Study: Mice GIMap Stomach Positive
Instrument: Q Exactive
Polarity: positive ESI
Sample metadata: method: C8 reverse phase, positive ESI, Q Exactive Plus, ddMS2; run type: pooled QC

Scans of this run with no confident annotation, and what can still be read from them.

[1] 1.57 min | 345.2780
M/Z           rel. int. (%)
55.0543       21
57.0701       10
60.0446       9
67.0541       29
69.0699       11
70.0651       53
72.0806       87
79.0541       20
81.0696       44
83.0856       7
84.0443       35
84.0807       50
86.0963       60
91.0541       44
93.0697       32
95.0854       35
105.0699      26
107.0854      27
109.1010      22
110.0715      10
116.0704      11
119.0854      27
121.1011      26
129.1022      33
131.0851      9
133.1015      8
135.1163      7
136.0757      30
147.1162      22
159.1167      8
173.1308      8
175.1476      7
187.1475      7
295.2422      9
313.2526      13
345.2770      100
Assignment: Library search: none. Formula: undetermined. Losses from the precursor: CH4O to 313.2526. By mass alone: 159.1167 C12H15+, 147.1162 C11H15+, 136.0757 C8H10NO+, 135.1163 C10H15+, 133.1015 C10H13+, 131.0851 C10H11+, 129.1022 C6H13N2O+, 121.1011 C9H13+, 119.0854 C9H11+, 116.0704 C5H10NO2+, 109.1010 C8H13+, 107.0854 C8H11+, 105.0699 C8H9+, 95.0854 C7H11+, 93.0697 C7H9+, 91.0541 C7H7+, 86.0963 C5H12N+, 84.0807 C5H10N+, 84.0443 C4H6NO+, 83.0856 C6H11+, 81.0696 C6H9+, 79.0541 C6H7+, 72.0806 C4H10N+, 70.0651 C4H8N+, 69.0699 C5H9+, 67.0541 C5H7+, 60.0446 C2H6NO+, 57.0701 C4H9+, 55.0543 C4H7+. Often a marker: 136.0757 (tyrosine immonium), 91.0541 (benzyl or tropylium), 86.0963 (leucine or isoleucine immonium); isomers are possible.

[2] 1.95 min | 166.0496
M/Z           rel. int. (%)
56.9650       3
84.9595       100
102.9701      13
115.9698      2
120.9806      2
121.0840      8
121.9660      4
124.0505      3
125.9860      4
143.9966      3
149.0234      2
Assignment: Best ion formula, uncertain: C8H8NO3+. Another ion of the same compound would help confirm this. Much of the strong signal is not assigned to this ion.

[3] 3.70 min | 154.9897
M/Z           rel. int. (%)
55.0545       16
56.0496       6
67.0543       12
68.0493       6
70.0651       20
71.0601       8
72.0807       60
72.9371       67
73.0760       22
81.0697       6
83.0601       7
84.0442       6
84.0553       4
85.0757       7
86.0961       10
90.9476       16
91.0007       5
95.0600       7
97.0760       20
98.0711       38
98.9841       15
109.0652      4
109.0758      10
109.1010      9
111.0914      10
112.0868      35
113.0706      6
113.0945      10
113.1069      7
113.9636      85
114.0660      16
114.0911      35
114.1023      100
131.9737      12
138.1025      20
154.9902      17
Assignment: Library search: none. Formula: undetermined.

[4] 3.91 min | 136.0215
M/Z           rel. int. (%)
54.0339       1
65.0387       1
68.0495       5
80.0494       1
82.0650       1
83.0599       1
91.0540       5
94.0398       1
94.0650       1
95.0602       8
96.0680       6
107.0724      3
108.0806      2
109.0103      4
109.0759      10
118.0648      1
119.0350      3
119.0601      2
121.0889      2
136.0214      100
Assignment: Best ion formula, uncertain: C7H6NS+. The call may need more than this one scan.

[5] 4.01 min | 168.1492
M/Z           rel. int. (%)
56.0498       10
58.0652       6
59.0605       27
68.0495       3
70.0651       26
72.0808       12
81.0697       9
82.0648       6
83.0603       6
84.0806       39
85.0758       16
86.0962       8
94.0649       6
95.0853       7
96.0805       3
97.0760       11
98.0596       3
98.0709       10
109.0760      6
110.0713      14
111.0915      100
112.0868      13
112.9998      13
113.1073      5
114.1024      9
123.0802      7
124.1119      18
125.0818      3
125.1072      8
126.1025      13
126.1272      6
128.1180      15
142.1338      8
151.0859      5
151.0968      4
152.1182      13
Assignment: Likely formula C9H17N3 ([M+H]+, ion C9H18N3+). Confidence 0.80.
Fragment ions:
  m/z 152.1182 C8H14N3+ loss of CH4
  m/z 142.1338 C7H16N3+ loss of C2H2
  m/z 128.1180 C6H14N3+ loss of C3H4
  m/z 126.1272 C8H16N+ loss of CH2N2
  m/z 126.1025 C6H12N3+ loss of C3H6
  m/z 125.1072 C7H13N2+ loss of C2H5N
  m/z 124.1119 C8H14N+ loss of CH4N2
  m/z 114.1024 C5H12N3+ loss of C4H6
  m/z 113.1073 C6H13N2+ loss of C3H5N
  m/z 112.0868 C5H10N3+ loss of C4H8
  m/z 111.0915 C6H11N2+ loss of C3H7N
  m/z 110.0713 C5H8N3+ loss of C4H10
  m/z 109.0760 C6H9N2+ loss of C3H9N
  m/z 98.0709 C4H8N3+ loss of C5H10
  m/z 97.0760 C5H9N2+ loss of C4H9N
  m/z 95.0853 C7H11+ loss of C2H7N3
  m/z 94.0649 C6H8N+ loss of C3H10N2
  m/z 86.0962 C5H12N+ loss of C4H6N2
  m/z 85.0758 C4H9N2+ loss of C5H9N
  m/z 84.0806 C5H10N+ loss of C4H8N2
  m/z 83.0603 C4H7N2+ loss of C5H11N
  m/z 82.0648 C5H8N+ loss of C4H10N2
  m/z 81.0697 C6H9+ loss of C3H9N3
  m/z 72.0808 C4H10N+ loss of C5H8N2
  m/z 70.0651 C4H8N+ loss of C5H10N2
  m/z 59.0605 C2H7N2+
  m/z 58.0652 C3H8N+
  m/z 56.0498 C3H6N+

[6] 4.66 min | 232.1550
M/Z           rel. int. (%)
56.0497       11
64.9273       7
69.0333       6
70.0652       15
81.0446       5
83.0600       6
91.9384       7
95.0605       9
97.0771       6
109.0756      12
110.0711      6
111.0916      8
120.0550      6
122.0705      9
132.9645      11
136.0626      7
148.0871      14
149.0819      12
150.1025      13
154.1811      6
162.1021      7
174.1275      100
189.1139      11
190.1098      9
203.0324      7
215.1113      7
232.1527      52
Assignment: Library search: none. Formula candidates: C12H18N5+ (score 0.52, explains 71%). If C12H18N5+: fragments: 189.1139 C10H13N4+, 162.1021 C9H12N3+, 150.1025 C8H12N3+, 149.0819 C7H9N4+, 148.0871 C8H10N3+, 122.0705 C6H8N3+, 120.0550 C6H6N3+, 111.0916 C6H11N2+, 110.0711 C5H8N3+, 109.0756 C6H9N2+, 95.0605 C5H7N2+, 83.0600 C4H7N2+, 81.0446 C4H5N2+, 70.0652 C4H8N+, 56.0497 C3H6N+.

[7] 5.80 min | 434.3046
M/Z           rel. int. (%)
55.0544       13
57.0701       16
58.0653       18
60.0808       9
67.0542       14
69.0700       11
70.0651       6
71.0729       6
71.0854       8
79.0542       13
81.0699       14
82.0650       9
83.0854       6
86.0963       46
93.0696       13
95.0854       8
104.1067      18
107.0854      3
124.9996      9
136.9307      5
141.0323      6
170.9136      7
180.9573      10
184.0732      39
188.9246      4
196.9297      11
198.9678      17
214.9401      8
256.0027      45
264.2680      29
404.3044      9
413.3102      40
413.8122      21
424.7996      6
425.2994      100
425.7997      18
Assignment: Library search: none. Formula: undetermined. By mass alone: 104.1067 C5H14NO+, 95.0854 C7H11+, 93.0696 C7H9+, 86.0963 C5H12N+, 83.0854 C6H11+, 82.0650 C5H8N+, 81.0699 C6H9+, 79.0542 C6H7+, 71.0854 C5H11+, 70.0651 C4H8N+, 69.0700 C5H9+, 67.0542 C5H7+, 60.0808 C3H10N+, 58.0653 C3H8N+, 57.0701 C4H9+, 55.0544 C4H7+. Often a marker: 104.1067 (choline); isomers are possible.

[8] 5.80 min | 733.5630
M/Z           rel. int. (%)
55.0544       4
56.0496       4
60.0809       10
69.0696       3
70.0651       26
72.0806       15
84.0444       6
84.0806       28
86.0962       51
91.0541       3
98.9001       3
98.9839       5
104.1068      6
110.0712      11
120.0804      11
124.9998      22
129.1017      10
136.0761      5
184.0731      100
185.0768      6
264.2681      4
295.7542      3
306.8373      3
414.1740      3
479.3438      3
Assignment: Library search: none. Formula: undetermined. By mass alone: 120.0804 C8H10N+, 110.0712 C5H8N3+, 104.1068 C5H14NO+, 86.0962 C5H12N+, 84.0806 C5H10N+, 84.0444 C4H6NO+, 72.0806 C4H10N+, 70.0651 C4H8N+, 60.0809 C3H10N+. Often a marker: 84.0806 (lysine or pipecolate immonium), 70.0651 (proline immonium); isomers are possible.

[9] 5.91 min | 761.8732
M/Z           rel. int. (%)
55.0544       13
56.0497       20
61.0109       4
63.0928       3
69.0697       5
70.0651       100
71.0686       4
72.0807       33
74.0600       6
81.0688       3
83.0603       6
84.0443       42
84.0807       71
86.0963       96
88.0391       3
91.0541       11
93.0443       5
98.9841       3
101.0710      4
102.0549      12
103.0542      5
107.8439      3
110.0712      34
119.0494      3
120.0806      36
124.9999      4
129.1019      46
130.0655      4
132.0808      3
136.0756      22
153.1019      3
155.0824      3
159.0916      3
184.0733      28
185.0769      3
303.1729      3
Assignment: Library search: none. Formula: undetermined. By mass alone: 136.0756 C8H10NO+, 129.1019 C6H13N2O+, 120.0806 C8H10N+, 110.0712 C5H8N3+, 103.0542 C8H7+, 102.0549 C4H8NO2+, 91.0541 C7H7+, 86.0963 C5H12N+, 84.0807 C5H10N+, 84.0443 C4H6NO+, 83.0603 C4H7N2+, 74.0600 C3H8NO+, 72.0807 C4H10N+, 70.0651 C4H8N+, 69.0697 C5H9+, 56.0497 C3H6N+, 55.0544 C4H7+. Often a marker: 136.0756 (tyrosine immonium), 120.0806 (phenylalanine immonium), 110.0712 (histidine immonium); isomers are possible.

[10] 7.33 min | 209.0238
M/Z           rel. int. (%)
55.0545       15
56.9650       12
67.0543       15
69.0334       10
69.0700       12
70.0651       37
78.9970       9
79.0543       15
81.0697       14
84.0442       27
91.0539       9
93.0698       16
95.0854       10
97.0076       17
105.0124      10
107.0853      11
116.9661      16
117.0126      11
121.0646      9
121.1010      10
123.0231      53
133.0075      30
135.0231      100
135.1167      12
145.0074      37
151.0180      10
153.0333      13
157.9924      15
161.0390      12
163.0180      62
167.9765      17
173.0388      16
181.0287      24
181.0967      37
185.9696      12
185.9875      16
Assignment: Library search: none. Formula: undetermined. Losses from the precursor: CH2O2 to 163.0180, CH2O2 + H2O to 145.0074, C2H2O3 to 135.0231, C3H2O3 to 123.0231. By mass alone: 84.0442 C4H6NO+, 70.0651 C4H8N+, 69.0334 C4H5O+, 55.0545 C4H7+. Often a marker: 84.0442 (glutamate or glutamine fragment), 70.0651 (proline immonium); isomers are possible.
